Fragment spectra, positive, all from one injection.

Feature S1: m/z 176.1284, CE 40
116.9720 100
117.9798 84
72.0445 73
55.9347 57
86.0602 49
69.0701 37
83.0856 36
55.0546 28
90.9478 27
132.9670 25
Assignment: No confident match or formula. The spectrum may be mixed. It comes off at 4.3 min.

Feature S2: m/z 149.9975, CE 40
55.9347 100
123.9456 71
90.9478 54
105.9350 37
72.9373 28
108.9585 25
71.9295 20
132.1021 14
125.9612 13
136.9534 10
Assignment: Likely inorganic or metal-containing ion. The spectrum may be mixed. It comes off at 4.2 min.

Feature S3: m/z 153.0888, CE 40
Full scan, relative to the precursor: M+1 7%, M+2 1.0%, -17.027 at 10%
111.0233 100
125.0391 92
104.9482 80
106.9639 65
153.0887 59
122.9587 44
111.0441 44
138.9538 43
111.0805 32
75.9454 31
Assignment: Not annotated. It comes off at 4.3 min.

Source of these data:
Sample origin: Mus musculus
Acquired on: Thermo Q Exactive HF hybrid Orbitrap
Method: positive mode, BEH C18
Genotype: wild type
Treatment: room temperature control 23 C
Material: brown adipose tissue
Time: 2 days
Title: Paracrine stimulation of brown adipose tissue vascularization by adipocyte O-GlcNAc signaling
Accession: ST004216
